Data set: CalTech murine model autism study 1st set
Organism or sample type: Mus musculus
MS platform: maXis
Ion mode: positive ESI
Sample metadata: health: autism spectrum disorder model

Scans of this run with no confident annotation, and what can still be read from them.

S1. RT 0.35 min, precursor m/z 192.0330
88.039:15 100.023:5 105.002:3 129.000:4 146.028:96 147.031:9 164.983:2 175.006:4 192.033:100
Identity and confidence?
Likely formula C6H9NO4S ([M+H]+, ion C6H10NO4S+).

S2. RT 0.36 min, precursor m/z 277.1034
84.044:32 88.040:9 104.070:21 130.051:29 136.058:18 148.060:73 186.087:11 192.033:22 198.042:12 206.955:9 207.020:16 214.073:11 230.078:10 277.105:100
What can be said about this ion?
Losses from the precursor: C5H7NO3 to 148.060. By mass alone: 104.070 C4H10NO2+, 84.044 C4H6NO+. Possible markers: 84.044 (glutamate or glutamine fragment). No confident formula. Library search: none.

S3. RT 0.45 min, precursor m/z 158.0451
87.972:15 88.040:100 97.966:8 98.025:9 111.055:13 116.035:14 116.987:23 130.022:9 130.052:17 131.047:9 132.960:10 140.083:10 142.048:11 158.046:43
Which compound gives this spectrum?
Tentative composition C6H8NO4+.

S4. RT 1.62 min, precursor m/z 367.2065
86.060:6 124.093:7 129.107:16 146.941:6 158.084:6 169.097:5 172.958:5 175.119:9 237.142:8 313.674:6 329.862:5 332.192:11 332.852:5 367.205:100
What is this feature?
By mass alone: 86.060 C4H8NO+. No confident formula. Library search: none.

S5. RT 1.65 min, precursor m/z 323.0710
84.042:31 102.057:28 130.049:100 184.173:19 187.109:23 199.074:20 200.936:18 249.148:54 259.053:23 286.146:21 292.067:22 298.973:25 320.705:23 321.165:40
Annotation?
Losses from the precursor: CH2O2 + H2O to 259.053. By mass alone: 130.049 C5H8NO3+. No confident formula. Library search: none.

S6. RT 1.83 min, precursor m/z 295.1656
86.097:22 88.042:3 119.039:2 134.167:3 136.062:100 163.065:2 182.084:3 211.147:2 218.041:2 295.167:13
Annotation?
By mass alone: 86.097 C5H12N+. Possible markers: 86.097 (leucine or isoleucine immonium). Tentative formulas, best first: C15H23N2O4+ (score 0.12, explains 54%). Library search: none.

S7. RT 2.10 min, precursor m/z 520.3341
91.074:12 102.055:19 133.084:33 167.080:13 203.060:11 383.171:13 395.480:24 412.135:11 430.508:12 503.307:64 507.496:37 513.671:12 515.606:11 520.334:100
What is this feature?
Tentative composition C22H50NO12+. This scan alone may not settle the call.

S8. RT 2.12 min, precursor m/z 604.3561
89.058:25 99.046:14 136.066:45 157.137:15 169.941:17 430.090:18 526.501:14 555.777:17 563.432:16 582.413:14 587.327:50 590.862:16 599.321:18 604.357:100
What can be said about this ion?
Losses from the precursor: NH3 to 587.327. No confident formula. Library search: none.

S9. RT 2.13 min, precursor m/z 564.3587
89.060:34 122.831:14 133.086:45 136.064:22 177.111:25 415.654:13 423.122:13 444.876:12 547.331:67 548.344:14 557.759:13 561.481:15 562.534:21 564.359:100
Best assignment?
Likely dodecaethylene glycol, OCCOCCOCCOCCOCCOCCOCCOCCOCCOCCOCCOCCO (C24H50O13, [M+NH4]+).

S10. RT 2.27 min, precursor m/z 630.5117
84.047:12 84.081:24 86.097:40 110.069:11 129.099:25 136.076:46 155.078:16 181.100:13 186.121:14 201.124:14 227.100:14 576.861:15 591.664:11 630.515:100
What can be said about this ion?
By mass alone: 84.081 C5H10N+. Possible markers: 84.081 (lysine or pipecolate immonium). No confident formula. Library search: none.

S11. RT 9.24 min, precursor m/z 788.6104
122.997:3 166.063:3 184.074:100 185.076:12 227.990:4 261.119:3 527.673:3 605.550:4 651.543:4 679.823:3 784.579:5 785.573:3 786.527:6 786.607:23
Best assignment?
Tentatively the lipid PC 36:1 (C44H86NO8P, [M+H]+). (p = 0.58).
Assigned peaks: 651.543 = C40H76O4P+ loss of C4H11NO4

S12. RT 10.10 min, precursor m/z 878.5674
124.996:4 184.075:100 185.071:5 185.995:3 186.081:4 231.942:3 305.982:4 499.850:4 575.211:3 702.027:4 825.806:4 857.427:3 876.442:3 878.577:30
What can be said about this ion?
Likely formula C52H80NO8P ([M+H]+, ion C52H81NO8P+). Likely class: Glycerophospholipids. (p = 0.73).
Assigned peaks: 184.075 = C12H10NO+

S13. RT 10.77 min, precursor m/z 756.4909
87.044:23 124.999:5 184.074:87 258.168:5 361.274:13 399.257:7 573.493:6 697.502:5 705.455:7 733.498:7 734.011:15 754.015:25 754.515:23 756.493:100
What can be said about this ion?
By mass alone: 87.044 C4H7O2+. No confident formula. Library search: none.

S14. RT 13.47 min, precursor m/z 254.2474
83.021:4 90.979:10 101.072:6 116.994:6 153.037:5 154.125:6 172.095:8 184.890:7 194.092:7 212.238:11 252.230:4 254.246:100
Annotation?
Tentative composition C16H32NO+.

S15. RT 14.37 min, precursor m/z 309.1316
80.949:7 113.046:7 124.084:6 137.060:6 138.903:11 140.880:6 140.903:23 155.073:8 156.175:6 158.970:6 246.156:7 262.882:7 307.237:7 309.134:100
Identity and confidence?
By mass alone: 137.060 C8H9O2+. No confident formula. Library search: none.

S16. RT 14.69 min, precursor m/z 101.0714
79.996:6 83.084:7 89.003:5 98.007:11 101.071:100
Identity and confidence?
Tentative composition C4H9N2O+.

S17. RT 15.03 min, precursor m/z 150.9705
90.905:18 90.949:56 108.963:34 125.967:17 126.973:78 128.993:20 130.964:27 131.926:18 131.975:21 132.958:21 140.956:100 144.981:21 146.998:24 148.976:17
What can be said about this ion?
Losses from the precursor: HF to 130.964, C2H4O2 to 90.949. No confident formula. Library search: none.
